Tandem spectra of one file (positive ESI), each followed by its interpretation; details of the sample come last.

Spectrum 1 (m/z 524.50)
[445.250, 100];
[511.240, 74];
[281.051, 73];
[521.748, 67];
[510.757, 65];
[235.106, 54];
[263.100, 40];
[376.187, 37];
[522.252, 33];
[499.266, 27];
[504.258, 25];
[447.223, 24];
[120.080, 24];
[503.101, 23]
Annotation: Likely siloxane background ion. A better scan would help confirm this. (p = 0.93). Observed at 8.0 min.

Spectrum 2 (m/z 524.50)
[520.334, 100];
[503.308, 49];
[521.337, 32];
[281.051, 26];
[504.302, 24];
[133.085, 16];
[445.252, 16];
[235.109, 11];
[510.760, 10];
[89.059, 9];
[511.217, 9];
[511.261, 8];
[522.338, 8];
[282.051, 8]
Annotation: Likely siloxane background ion. A better scan would help confirm this. (p = 0.93). Observed at 8.1 min.

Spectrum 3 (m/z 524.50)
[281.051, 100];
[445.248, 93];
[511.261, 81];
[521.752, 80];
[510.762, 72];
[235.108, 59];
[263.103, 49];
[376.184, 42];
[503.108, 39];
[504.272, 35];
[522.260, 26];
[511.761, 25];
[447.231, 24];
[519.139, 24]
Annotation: Likely siloxane background ion. A better scan would help confirm this. (p = 0.93). Observed at 8.0 min.

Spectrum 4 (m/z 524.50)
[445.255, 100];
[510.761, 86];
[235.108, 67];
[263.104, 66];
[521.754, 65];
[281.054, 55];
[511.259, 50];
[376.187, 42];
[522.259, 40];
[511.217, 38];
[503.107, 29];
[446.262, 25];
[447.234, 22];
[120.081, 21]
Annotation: Likely siloxane background ion. A better scan would help confirm this. (p = 0.93). Observed at 8.0 min.

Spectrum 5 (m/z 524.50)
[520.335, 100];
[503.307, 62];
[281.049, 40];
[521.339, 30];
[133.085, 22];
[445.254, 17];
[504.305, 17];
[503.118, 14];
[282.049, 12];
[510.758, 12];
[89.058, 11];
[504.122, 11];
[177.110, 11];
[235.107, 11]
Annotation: Likely siloxane background ion. A better scan would help confirm this. (p = 0.93). Observed at 8.1 min.

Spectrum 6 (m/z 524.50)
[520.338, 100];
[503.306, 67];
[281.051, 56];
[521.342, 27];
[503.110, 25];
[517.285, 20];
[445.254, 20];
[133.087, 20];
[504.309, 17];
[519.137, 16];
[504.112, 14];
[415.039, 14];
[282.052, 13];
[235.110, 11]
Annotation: Likely siloxane background ion. A better scan would help confirm this. (p = 0.93). Observed at 8.2 min.

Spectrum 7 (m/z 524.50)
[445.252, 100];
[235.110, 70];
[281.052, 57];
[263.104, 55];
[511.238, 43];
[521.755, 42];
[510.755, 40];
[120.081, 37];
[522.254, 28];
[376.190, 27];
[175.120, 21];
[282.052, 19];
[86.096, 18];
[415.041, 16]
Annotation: Likely siloxane background ion. A better scan would help confirm this. (p = 0.93). Observed at 8.0 min.

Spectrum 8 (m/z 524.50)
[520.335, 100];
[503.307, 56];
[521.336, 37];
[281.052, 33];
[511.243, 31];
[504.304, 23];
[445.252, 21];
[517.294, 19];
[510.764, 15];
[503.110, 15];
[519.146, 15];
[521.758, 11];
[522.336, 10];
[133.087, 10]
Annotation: Likely siloxane background ion. A better scan would help confirm this. (p = 0.93). Observed at 8.1 min.

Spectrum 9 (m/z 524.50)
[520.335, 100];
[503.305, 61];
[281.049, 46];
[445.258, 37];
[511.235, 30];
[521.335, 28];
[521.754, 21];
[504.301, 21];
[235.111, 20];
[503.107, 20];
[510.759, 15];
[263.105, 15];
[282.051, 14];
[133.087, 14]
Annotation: Likely siloxane background ion. A better scan would help confirm this. (p = 0.93). Observed at 8.1 min.

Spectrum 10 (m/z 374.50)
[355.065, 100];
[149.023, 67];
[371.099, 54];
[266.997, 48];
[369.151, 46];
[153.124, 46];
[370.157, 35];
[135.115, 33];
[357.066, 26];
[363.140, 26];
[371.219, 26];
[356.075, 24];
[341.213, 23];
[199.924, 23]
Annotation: Likely siloxane background ion. A better scan would help confirm this. (p = 0.93). Observed at 8.0 min.

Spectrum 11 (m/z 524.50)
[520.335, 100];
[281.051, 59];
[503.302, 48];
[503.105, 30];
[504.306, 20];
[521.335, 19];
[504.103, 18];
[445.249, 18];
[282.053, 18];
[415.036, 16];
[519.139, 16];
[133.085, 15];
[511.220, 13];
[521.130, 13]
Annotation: Likely siloxane background ion. A better scan would help confirm this. (p = 0.93). Observed at 8.2 min.

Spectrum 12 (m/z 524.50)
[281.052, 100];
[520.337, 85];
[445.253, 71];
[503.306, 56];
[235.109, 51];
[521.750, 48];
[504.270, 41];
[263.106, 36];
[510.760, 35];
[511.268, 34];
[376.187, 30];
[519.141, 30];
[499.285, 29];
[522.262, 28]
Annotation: Likely siloxane background ion. A better scan would help confirm this. (p = 0.93). Observed at 8.1 min.

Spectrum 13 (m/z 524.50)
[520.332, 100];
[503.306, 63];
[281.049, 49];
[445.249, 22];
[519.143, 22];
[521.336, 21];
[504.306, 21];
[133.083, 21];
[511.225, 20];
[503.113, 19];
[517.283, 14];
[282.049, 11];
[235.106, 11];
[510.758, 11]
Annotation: Likely siloxane background ion. A better scan would help confirm this. (p = 0.93). Observed at 8.2 min.

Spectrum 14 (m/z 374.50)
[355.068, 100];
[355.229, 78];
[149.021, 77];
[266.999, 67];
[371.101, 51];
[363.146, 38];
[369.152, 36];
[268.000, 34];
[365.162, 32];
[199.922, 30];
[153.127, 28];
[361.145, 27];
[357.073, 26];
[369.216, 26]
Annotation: Likely siloxane background ion. A better scan would help confirm this. (p = 0.93). Observed at 8.1 min.

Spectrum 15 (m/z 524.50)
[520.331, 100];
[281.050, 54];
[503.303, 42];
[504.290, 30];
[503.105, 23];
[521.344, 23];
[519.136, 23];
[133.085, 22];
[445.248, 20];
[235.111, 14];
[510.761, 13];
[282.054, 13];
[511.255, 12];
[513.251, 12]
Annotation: Likely siloxane background ion. A better scan would help confirm this. (p = 0.93). Observed at 8.1 min.

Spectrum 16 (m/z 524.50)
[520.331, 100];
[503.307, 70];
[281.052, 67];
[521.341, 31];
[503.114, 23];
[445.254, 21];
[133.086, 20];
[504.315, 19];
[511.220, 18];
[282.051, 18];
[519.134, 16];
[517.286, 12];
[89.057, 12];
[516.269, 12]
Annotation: Likely siloxane background ion. A better scan would help confirm this. (p = 0.93). Observed at 8.2 min.

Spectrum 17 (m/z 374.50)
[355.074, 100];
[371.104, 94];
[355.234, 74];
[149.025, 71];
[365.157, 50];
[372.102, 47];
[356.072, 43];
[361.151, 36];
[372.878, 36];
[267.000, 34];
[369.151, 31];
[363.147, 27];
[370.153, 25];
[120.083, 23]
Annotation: Likely siloxane background ion. A better scan would help confirm this. (p = 0.93). Observed at 8.1 min.

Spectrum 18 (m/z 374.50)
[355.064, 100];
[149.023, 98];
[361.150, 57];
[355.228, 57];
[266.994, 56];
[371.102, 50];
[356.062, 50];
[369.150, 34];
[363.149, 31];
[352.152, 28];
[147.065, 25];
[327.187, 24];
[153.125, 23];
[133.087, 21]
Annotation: Likely siloxane background ion. A better scan would help confirm this. (p = 0.93). Observed at 8.1 min.

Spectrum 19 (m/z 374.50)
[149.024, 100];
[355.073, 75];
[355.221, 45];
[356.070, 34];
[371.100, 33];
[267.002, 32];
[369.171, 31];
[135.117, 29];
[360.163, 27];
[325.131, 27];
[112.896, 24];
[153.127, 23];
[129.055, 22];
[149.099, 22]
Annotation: Likely siloxane background ion. A better scan would help confirm this. (p = 0.93). Observed at 8.1 min.

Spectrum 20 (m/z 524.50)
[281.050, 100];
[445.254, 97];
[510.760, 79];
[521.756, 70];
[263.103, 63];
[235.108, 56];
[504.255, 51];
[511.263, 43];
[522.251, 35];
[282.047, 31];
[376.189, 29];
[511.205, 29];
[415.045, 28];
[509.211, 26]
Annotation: Likely siloxane background ion. A better scan would help confirm this. (p = 0.93). Observed at 8.0 min.

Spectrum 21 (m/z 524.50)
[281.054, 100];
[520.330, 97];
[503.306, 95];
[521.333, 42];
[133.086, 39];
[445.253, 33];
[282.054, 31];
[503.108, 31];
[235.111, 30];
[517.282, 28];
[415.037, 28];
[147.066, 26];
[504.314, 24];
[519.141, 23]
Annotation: Likely siloxane background ion. A better scan would help confirm this. (p = 0.93). Observed at 8.1 min.

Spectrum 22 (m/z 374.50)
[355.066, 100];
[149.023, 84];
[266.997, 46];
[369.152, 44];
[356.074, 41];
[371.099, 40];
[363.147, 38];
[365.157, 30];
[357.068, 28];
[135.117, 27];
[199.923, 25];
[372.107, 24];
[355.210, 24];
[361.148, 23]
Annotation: Likely siloxane background ion. A better scan would help confirm this. (p = 0.93). Observed at 8.0 min.

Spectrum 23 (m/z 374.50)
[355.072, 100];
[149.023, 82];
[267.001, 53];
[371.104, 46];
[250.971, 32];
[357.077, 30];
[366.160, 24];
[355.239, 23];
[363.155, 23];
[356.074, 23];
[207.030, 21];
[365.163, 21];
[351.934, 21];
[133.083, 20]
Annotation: Likely siloxane background ion. A better scan would help confirm this. (p = 0.93). Observed at 8.2 min.

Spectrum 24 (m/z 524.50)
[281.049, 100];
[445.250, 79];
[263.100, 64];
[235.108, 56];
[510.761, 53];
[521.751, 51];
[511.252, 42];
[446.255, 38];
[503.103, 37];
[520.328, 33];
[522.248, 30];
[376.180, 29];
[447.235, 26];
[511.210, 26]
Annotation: Likely siloxane background ion. A better scan would help confirm this. (p = 0.93). Observed at 8.1 min.

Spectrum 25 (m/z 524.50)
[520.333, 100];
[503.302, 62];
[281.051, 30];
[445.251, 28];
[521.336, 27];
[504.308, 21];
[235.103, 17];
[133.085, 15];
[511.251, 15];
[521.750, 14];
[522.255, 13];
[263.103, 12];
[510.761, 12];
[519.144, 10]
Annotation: Likely siloxane background ion. A better scan would help confirm this. (p = 0.93). Observed at 8.1 min.

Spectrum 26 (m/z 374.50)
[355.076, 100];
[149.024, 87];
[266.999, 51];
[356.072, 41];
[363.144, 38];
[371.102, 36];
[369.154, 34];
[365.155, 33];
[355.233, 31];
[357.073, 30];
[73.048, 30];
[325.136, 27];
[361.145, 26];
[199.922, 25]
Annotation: Likely siloxane background ion. A better scan would help confirm this. (p = 0.93). Observed at 8.2 min.

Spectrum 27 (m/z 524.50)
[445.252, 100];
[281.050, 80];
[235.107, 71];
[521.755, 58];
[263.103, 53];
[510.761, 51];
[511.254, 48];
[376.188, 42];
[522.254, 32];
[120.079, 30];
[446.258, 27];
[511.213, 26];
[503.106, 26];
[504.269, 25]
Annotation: Likely siloxane background ion. A better scan would help confirm this. (p = 0.93). Observed at 8.0 min.

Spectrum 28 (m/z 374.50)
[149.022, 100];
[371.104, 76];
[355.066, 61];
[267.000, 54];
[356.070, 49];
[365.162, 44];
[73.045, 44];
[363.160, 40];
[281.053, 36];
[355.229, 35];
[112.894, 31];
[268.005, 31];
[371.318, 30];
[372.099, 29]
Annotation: Likely siloxane background ion. A better scan would help confirm this. (p = 0.93). Observed at 8.2 min.

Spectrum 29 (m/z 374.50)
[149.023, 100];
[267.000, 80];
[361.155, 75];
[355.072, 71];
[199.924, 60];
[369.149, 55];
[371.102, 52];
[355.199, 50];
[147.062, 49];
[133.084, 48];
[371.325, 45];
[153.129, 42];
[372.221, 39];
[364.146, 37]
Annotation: Likely siloxane background ion. A better scan would help confirm this. (p = 0.93). Observed at 8.1 min.

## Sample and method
Organism or sample type: Homo sapiens
MS platform: TripleTOF 5600+
Study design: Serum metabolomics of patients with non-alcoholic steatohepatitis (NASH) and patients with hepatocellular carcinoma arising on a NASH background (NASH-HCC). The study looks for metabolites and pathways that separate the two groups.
Clinical group: NASH without carcinoma
Material: serum
Method: SWATH positive mode
Data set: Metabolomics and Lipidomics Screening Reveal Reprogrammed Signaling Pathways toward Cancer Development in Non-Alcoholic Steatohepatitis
Keywords: NASH, HCC, Cancer, Metabolomics
